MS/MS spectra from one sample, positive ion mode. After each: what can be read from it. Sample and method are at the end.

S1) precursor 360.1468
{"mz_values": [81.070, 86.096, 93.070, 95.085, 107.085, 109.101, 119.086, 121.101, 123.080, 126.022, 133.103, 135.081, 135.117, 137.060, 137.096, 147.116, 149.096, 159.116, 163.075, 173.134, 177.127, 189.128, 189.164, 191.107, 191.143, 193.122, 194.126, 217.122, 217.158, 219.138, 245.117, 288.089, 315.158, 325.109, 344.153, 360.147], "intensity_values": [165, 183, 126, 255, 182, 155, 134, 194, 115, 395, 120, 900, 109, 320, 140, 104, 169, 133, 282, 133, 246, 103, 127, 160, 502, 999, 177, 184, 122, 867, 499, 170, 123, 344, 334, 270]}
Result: Likely formula C16H25NO6S ([M+H]+, ion C16H26NO6S+). This scan alone may not settle the call. (p = 0.78). RT 178 s.
Candidates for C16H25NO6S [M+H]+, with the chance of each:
  COc1cc(CCCCCCC(=O)NCCS(=O)(=O)O)ccc1O (in silico), p=14%
  something else, p=86%
Annotated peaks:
  m/z 360.147 C16H26NO6S+ precursor
  m/z 325.109 C16H21O5S+ (loss of H2O + NH3)
  m/z 288.089 C12H18NO5S+ (loss of C4H8O)
  m/z 245.117 C15H17O3+ (loss of CH9NO3S)
  m/z 219.138 C14H19O2+ (loss of C2H7NO4S)
  m/z 217.158 C15H21O+ (loss of CH5NO5S)
  m/z 217.122 C14H17O2+ (loss of C2H9NO4S)
  m/z 193.122 C12H17O2+ (loss of C4H9NO4S)
  m/z 191.143 C13H19O+ (loss of C3H7NO5S)
  m/z 191.107 C12H15O2+ (loss of C4H11NO4S)
  m/z 189.164 C14H21+ (loss of C2H5NO6S)
  m/z 189.128 C13H17O+ (loss of C3H9NO5S)
  m/z 177.127 C12H17O+ (loss of C4H9NO5S)
  m/z 163.075 C10H11O2+ (loss of C6H15NO4S)
  m/z 159.116 C12H15+
  m/z 149.096 C10H13O+
  m/z 147.116 C11H15+
  m/z 137.096 C9H13O+
  m/z 137.060 C8H9O2+
  m/z 135.117 C10H15+
  m/z 135.081 C9H11O+
  m/z 126.022 C2H8NO3S+
  m/z 123.080 C8H11O+
  m/z 121.101 C9H13+
  m/z 119.086 C9H11+
  m/z 109.101 C8H13+
  m/z 107.085 C8H11+
  m/z 95.085 C7H11+
  m/z 93.070 C7H9+
  m/z 86.096 C5H12N+
  m/z 81.070 C6H9+

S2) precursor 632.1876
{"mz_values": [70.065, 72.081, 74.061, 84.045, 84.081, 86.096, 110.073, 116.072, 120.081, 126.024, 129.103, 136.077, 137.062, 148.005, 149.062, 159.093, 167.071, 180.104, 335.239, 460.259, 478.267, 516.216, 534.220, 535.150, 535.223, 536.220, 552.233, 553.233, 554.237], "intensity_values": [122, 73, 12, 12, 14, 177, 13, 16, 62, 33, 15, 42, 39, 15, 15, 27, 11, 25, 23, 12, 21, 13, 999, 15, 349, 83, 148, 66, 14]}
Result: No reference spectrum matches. No confident formula. Losses from the precursor: SO3 to 552.233. Small ions: 120.081 C8H10N+, 86.096 C5H12N+, 72.081 C4H10N+, 70.065 C4H8N+. RT 178 s.

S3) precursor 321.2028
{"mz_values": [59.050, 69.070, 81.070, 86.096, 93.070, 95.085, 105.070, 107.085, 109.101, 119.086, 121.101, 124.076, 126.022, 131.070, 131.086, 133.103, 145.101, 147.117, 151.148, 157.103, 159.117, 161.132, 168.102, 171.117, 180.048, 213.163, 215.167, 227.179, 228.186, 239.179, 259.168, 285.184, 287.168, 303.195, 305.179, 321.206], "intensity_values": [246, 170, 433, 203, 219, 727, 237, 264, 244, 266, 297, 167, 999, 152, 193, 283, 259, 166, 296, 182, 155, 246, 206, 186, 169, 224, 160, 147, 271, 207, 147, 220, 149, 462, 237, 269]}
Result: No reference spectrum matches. No confident formula. Small ions: 151.148 C11H19+, 121.101 C9H13+, 119.086 C9H11+, 109.101 C8H13+, 107.085 C8H11+, 105.070 C8H9+, 95.085 C7H11+, 93.070 C7H9+, 86.096 C5H12N+, 81.070 C6H9+, 69.070 C5H9+, 59.050 C3H7O+. Often a marker: 86.096 (leucine or isoleucine immonium); isomers are possible. RT 179 s.

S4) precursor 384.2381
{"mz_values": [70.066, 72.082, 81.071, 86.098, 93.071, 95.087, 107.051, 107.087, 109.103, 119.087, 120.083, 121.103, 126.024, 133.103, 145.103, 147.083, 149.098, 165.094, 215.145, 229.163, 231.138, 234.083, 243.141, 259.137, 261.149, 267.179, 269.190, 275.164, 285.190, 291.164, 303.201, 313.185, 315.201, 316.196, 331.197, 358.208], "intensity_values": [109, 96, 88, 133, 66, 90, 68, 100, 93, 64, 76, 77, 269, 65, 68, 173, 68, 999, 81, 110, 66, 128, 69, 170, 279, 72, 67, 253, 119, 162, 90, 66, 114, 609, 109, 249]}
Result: Ion formula probably C20H34NO6+. This scan alone may not settle the call. Some main peaks are unassigned, so the spectrum may be mixed. RT 181 s.

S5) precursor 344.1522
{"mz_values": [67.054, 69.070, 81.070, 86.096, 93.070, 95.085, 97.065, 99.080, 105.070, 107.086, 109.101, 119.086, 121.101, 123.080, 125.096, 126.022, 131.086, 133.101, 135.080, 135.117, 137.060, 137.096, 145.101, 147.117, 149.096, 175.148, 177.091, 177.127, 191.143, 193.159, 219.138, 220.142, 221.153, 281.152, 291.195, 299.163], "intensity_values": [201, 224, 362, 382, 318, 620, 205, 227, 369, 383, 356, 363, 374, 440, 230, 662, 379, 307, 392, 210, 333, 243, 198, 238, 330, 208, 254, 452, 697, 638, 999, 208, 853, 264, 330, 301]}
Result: Likely formula C16H25NO5S ([M+H]+, ion C16H26NO5S+). (p = 0.77). RT 181 s.
Annotated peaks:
  m/z 221.153 C14H21O2+ (loss of C2H5NO3S)
  m/z 219.138 C14H19O2+ (loss of C2H7NO3S)
  m/z 193.159 C13H21O+ (loss of C3H5NO4S)
  m/z 191.143 C13H19O+ (loss of C3H7NO4S)
  m/z 177.127 C12H17O+ (loss of C4H9NO4S)
  m/z 177.091 C11H13O2+ (loss of C5H13NO3S)
  m/z 175.148 C13H19+ (loss of C3H7NO5S)
  m/z 149.096 C10H13O+ (loss of C6H13NO4S)
  m/z 147.117 C11H15+ (loss of C5H11NO5S)
  m/z 145.101 C11H13+ (loss of C5H13NO5S)
  m/z 137.096 C9H13O+
  m/z 137.060 C8H9O2+
  m/z 135.117 C10H15+
  m/z 135.080 C9H11O+
  m/z 133.101 C10H13+
  m/z 131.086 C10H11+
  m/z 126.022 C2H8NO3S+
  m/z 125.096 C8H13O+
  m/z 123.080 C8H11O+
  m/z 121.101 C9H13+
  m/z 119.086 C9H11+
  m/z 109.101 C8H13+
  m/z 107.086 C8H11+
  m/z 105.070 C8H9+
  m/z 99.080 C6H11O+
  m/z 97.065 C6H9O+
  m/z 95.085 C7H11+
  m/z 93.070 C7H9+
  m/z 86.096 C5H12N+
  m/z 81.070 C6H9+
  m/z 69.070 C5H9+
  m/z 67.054 C5H7+

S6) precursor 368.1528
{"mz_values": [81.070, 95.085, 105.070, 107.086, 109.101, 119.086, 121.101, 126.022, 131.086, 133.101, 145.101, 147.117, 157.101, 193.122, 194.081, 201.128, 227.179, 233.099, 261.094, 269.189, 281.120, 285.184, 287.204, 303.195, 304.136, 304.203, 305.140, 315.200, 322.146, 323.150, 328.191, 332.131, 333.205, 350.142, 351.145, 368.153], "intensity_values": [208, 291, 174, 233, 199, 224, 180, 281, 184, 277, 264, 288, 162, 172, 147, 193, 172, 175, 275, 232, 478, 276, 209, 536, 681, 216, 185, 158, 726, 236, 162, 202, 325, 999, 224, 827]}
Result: Ion formula probably C18H26NO5S+. (p = 0.78). RT 181 s.
Annotated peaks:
  m/z 368.153 C18H26NO5S+ precursor
  m/z 350.142 C18H24NO4S+ (loss of H2O)
  m/z 332.131 C18H22NO3S+ (loss of 2 H2O)
  m/z 322.146 C17H24NO3S+ (loss of CH2O2)
  m/z 304.136 C17H22NO2S+ (loss of CH2O2 + H2O)
  m/z 281.120 C15H21O3S+ (loss of C3H5NO2)
  m/z 261.094 C15H17O2S+ (loss of C3H9NO3)
  m/z 233.099 C14H17OS+ (loss of C4H9NO4)
  m/z 227.179 C17H23+ (loss of CH3NO5S)
  m/z 201.128 C14H17O+ (loss of C4H9NO4S)
  m/z 194.081 C10H12NO3+ (loss of C8H14O2S)
  m/z 193.122 C12H17O2+ (loss of C6H9NO3S)
  m/z 157.101 C12H13+
  m/z 147.117 C11H15+
  m/z 145.101 C11H13+
  m/z 133.101 C10H13+
  m/z 131.086 C10H11+
  m/z 126.022 C2H8NO3S+
  m/z 121.101 C9H13+
  m/z 119.086 C9H11+
  m/z 109.101 C8H13+
  m/z 107.086 C8H11+
  m/z 105.070 C8H9+
  m/z 95.085 C7H11+
  m/z 81.070 C6H9+

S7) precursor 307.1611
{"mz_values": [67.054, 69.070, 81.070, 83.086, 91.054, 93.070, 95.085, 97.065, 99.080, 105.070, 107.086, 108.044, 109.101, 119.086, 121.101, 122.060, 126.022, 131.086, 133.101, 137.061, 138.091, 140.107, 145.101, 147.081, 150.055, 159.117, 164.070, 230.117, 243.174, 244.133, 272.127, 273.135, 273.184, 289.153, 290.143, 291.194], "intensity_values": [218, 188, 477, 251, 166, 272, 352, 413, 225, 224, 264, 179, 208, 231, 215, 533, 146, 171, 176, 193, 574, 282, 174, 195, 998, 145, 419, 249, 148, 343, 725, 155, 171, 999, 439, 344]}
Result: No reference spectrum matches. No confident formula. Small ions: 133.101 C10H13+, 121.101 C9H13+, 119.086 C9H11+, 109.101 C8H13+, 107.086 C8H11+, 105.070 C8H9+, 95.085 C7H11+, 93.070 C7H9+, 91.054 C7H7+, 83.086 C6H11+, 81.070 C6H9+, 69.070 C5H9+, 67.054 C5H7+. Often a marker: 91.054 (benzyl or tropylium); isomers are possible. RT 181 s.

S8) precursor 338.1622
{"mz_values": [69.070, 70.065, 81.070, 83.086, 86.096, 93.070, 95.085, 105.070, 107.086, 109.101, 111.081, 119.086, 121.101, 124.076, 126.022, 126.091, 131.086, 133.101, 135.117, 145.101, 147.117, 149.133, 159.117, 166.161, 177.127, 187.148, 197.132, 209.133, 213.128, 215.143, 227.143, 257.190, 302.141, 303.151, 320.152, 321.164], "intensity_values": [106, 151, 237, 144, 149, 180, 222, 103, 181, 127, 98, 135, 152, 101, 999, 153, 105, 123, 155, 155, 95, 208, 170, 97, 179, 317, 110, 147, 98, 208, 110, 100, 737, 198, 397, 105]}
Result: Likely formula C14H27NO6S ([M+H]+, ion C14H28NO6S+). This scan alone may not settle the call. (p = 0.86). RT 182 s.
Candidates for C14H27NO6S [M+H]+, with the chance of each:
  O=C(O)CCCCCCCCCCC(=O)NCCS(=O)(=O)O (in silico), p=14%
  something else, p=86%
Annotated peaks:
  m/z 320.152 C14H26NO5S+ (loss of H2O)
  m/z 302.141 C14H24NO4S+ (loss of 2 H2O)
  m/z 177.127 C12H17O+ (loss of C2H11NO5S)
  m/z 159.117 C12H15+ (loss of C2H13NO6S)
  m/z 149.133 C11H17+ (loss of C3H11NO6S)
  m/z 147.117 C11H15+ (loss of C3H13NO6S)
  m/z 145.101 C11H13+ (loss of C3H15NO6S)
  m/z 135.117 C10H15+
  m/z 133.101 C10H13+
  m/z 131.086 C10H11+
  m/z 126.091 C7H12NO+
  m/z 126.022 C2H8NO3S+
  m/z 124.076 C7H10NO+
  m/z 121.101 C9H13+
  m/z 119.086 C9H11+
  m/z 111.081 C7H11O+
  m/z 109.101 C8H13+
  m/z 107.086 C8H11+
  m/z 105.070 C8H9+
  m/z 95.085 C7H11+
  m/z 93.070 C7H9+
  m/z 86.096 C5H12N+
  m/z 83.086 C6H11+
  m/z 81.070 C6H9+
  m/z 70.065 C4H8N+
  m/z 69.070 C5H9+

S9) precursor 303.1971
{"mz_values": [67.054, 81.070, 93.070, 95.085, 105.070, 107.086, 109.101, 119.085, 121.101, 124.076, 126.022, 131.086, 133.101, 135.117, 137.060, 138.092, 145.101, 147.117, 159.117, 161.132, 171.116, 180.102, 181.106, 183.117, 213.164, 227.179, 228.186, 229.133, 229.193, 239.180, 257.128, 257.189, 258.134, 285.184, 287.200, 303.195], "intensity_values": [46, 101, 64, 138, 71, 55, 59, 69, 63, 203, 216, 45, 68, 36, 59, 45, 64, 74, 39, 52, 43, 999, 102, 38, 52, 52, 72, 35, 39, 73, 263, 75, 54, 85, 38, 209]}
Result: Ion formula probably C19H27O3+. Some main peaks are unassigned, so the spectrum may be mixed. RT 182 s.

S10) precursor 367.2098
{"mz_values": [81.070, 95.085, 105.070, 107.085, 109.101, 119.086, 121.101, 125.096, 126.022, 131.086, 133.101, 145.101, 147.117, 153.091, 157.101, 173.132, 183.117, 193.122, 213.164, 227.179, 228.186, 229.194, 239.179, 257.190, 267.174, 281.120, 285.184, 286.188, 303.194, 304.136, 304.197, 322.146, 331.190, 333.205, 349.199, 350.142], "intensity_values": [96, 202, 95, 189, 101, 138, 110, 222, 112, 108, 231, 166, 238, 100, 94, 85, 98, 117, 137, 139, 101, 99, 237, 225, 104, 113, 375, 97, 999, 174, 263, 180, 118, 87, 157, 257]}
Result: Likely formula C20H30O6 ([M+H]+, ion C20H31O6+). (p = 0.84). RT 183 s.
Annotated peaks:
  m/z 349.199 C20H29O5+ (loss of H2O)
  m/z 331.190 C20H27O4+ (loss of 2 H2O)
  m/z 303.194 C19H27O3+ (loss of CH2O2 + H2O)
  m/z 285.184 C19H25O2+ (loss of CH6O4)
  m/z 267.174 C19H23O+ (loss of CH8O5)
  m/z 257.190 C18H25O+ (loss of C2H6O5)
  m/z 239.179 C18H23+ (loss of C2H8O6)
  m/z 229.194 C17H25+ (loss of C3H6O6)
  m/z 228.186 C17H24+•
  m/z 227.179 C17H23+ (loss of C3H8O6)
  m/z 213.164 C16H21+ (loss of C4H10O6)
  m/z 193.122 C12H17O2+ (loss of C8H14O4)
  m/z 183.117 C14H15+ (loss of C6H16O6)
  m/z 173.132 C13H17+ (loss of C7H14O6)
  m/z 157.101 C12H13+
  m/z 153.091 C9H13O2+
  m/z 147.117 C11H15+
  m/z 145.101 C11H13+
  m/z 133.101 C10H13+
  m/z 131.086 C10H11+
  m/z 125.096 C8H13O+
  m/z 121.101 C9H13+
  m/z 119.086 C9H11+
  m/z 109.101 C8H13+
  m/z 107.085 C8H11+
  m/z 105.070 C8H9+
  m/z 95.085 C7H11+
  m/z 81.070 C6H9+

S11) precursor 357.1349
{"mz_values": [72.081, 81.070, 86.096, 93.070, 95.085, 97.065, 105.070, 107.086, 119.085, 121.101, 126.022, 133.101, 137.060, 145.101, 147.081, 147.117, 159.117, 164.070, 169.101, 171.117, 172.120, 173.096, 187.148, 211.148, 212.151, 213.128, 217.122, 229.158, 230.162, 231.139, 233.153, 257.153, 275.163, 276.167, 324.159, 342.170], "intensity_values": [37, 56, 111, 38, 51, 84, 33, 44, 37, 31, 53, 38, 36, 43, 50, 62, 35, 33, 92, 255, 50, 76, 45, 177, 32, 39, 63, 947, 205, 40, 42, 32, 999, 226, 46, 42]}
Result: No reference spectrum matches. No confident formula. Small ions: 171.117 C13H15+, 169.101 C13H13+, 147.117 C11H15+, 95.085 C7H11+, 86.096 C5H12N+, 81.070 C6H9+. RT 183 s.

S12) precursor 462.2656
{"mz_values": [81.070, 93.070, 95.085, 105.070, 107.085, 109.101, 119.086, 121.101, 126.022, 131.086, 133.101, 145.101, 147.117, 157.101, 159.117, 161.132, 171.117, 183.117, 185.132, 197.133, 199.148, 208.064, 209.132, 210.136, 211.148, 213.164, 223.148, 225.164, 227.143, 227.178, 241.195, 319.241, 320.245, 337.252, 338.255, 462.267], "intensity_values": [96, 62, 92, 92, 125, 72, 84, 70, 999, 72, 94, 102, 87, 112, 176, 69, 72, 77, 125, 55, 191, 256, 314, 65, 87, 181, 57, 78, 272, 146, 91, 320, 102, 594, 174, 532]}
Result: Ion formula probably C26H40NO4S+. (p = 0.64). RT 183 s.
Annotated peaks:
  m/z 462.267 C26H40NO4S+ precursor
  m/z 337.252 C24H33O+ (loss of C2H7NO3S)
  m/z 319.241 C24H31+ (loss of C2H9NO4S)
  m/z 241.195 C18H25+
  m/z 227.178 C17H23+
  m/z 227.143 C16H19O+
  m/z 225.164 C17H21+
  m/z 223.148 C17H19+
  m/z 213.164 C16H21+
  m/z 211.148 C16H19+
  m/z 209.132 C16H17+
  m/z 208.064 C7H14NO4S+
  m/z 199.148 C15H19+
  m/z 197.133 C15H17+
  m/z 185.132 C14H17+
  m/z 183.117 C14H15+
  m/z 171.117 C13H15+
  m/z 161.132 C12H17+
  m/z 159.117 C12H15+
  m/z 157.101 C12H13+
  m/z 147.117 C11H15+
  m/z 145.101 C11H13+
  m/z 133.101 C10H13+
  m/z 131.086 C10H11+
  m/z 126.022 C2H8NO3S+
  m/z 121.101 C9H13+
  m/z 119.086 C9H11+
  m/z 109.101 C8H13+
  m/z 107.085 C8H11+
  m/z 105.070 C8H9+
  m/z 95.085 C7H11+
  m/z 93.070 C7H9+
  m/z 81.070 C6H9+

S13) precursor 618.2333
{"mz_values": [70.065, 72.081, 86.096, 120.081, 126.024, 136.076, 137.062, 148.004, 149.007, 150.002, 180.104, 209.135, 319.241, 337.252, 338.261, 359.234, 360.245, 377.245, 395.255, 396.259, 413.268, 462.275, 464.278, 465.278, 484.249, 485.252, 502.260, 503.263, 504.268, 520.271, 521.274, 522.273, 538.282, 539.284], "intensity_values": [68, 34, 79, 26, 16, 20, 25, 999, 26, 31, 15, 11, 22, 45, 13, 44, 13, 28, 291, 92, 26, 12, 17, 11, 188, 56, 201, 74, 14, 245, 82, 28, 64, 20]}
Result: Tentatively 3-Sulfocholyltaurine, CC(CCC(=O)NCCS(=O)(=O)O)C1CCC2C3C(O)CC4CC(OS(=O)(=O)O)CCC4(C)C3CC(O)C12C or a related isomer (C26H45NO10S2, [M+Na]+). Likely class: Steroids and steroid derivatives. (p = 0.52). RT 184 s.
Candidates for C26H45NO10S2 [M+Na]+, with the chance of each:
  3-Sulfocholyltaurine, CC(CCC(=O)NCCS(=O)(=O)O)C1CCC2C3C(O)CC4CC(OS(=O)(=O)O)CCC4(C)C3CC(O)C12C, p=14%
  CC(CCC(=O)NCCS(=O)(=O)O)C1CCC2C3C(OS(=O)(=O)O)CC4CC(O)CCC4(C)C3CC(O)C12C, p=9%
  CC(CCC(=O)NCCS(=O)(=O)O)C1CCC2C3C(OS(=O)(=O)O)C(O)C4CC(O)CCC4(C)C3CCC12C, p=7%
  something else, p=70%
Annotated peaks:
  m/z 538.282 C26H45NNaO7S+ (loss of SO3)
  m/z 520.271 C26H43NNaO6S+ (loss of H2O4S)
  m/z 86.096 C5H12N+
  m/z 70.065 C4H8N+

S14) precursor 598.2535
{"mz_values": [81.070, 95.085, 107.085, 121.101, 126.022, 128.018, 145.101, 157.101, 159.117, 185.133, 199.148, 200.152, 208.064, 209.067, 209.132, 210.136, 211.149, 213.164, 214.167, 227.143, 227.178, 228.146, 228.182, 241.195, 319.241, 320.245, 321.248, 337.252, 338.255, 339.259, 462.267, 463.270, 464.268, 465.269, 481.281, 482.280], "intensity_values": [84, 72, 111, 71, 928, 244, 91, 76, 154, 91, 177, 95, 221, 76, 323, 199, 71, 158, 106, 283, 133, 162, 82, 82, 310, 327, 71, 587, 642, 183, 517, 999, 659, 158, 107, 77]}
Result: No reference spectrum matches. No confident formula. Small ions: 159.117 C12H15+, 157.101 C12H13+, 145.101 C11H13+, 121.101 C9H13+, 107.085 C8H11+, 95.085 C7H11+, 81.070 C6H9+. RT 184 s.

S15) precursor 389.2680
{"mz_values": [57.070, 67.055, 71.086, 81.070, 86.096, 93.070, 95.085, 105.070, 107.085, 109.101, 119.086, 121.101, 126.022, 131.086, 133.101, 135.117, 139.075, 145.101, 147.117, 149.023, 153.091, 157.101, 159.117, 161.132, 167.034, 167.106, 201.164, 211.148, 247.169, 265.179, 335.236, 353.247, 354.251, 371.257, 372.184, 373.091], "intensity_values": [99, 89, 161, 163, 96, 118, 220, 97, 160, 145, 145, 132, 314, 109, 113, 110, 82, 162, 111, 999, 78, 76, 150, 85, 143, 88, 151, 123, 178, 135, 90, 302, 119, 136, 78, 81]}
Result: Likely formula C24H36O4 ([M+H]+, ion C24H37O4+). (p = 0.79). RT 185 s.
Candidates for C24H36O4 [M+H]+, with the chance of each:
  3,12-Diketocholanic acid, CC(CCC(=O)O)C1CCC2C3CCC4CC(=O)CCC4(C)C3CC(=O)C12C, p=6%
  CC(=O)OC1CCC2(C)C(CC=C3C2CCC2(C)C3CCC2C(C)C(=O)O)C1, p=6%
  something else, p=88%
Annotated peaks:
  m/z 371.257 C24H35O3+ (loss of H2O)
  m/z 353.247 C24H33O2+ (loss of 2 H2O)
  m/z 335.236 C24H31O+ (loss of 3 H2O)
  m/z 265.179 C16H25O3+ (loss of C8H12O)
  m/z 247.169 C16H23O2+ (loss of C8H14O2)
  m/z 211.148 C16H19+ (loss of C8H18O4)
  m/z 201.164 C15H21+ (loss of C9H16O4)
  m/z 167.106 C10H15O2+
  m/z 167.034 C8H7O4+
  m/z 161.132 C12H17+
  m/z 159.117 C12H15+
  m/z 157.101 C12H13+
  m/z 153.091 C9H13O2+
  m/z 149.023 C8H5O3+
  m/z 147.117 C11H15+
  m/z 145.101 C11H13+
  m/z 139.075 C8H11O2+
  m/z 135.117 C10H15+
  m/z 133.101 C10H13+
  m/z 131.086 C10H11+
  m/z 121.101 C9H13+
  m/z 119.086 C9H11+
  m/z 109.101 C8H13+
  m/z 107.085 C8H11+
  m/z 105.070 C8H9+
  m/z 95.085 C7H11+
  m/z 93.070 C7H9+
  m/z 81.070 C6H9+
  m/z 71.086 C5H11+
  m/z 67.055 C5H7+
  m/z 57.070 C4H9+

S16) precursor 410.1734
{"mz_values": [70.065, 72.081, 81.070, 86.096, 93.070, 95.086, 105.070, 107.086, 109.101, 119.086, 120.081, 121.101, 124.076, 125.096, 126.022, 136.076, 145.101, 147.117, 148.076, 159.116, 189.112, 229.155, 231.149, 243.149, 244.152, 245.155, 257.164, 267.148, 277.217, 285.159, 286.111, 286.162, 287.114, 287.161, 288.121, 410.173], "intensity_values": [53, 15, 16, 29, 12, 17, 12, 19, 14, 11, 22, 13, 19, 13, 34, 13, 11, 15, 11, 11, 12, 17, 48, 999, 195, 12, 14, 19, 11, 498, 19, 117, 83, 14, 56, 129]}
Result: Ion formula probably C19H28N3O5S+. (p = 0.58). RT 186 s.
Annotated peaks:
  m/z 410.173 C19H28N3O5S+ precursor
  m/z 288.121 C16H18NO4+ (loss of C3H10N2OS)
  m/z 285.159 C17H21N2O2+ (loss of C2H7NO3S)
  m/z 243.149 C15H19N2O+ (loss of C4H9NO4S)
  m/z 231.149 C14H19N2O+ (loss of C5H9NO4S)
  m/z 70.065 C4H8N+

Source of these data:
Source: Mus musculus
Mass spectrometer: Q-Exactive
Preparation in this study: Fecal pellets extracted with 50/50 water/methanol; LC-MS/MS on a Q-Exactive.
Cage: 2
Material: feces
Medium: high-fat diet
Treatment: intermittent hypoxia (IHH)
Dose: 8 weeks
Genotype: LDLR knockout
Extract: 50/50 water/methanol
Setting: In chamber
Time: collection 9
Latitude and longitude as deposited: 32.84 N, 117.26 W
Dataset: Mouse Fecal Metabolites
Tags: Mouse, Fecal, Feces
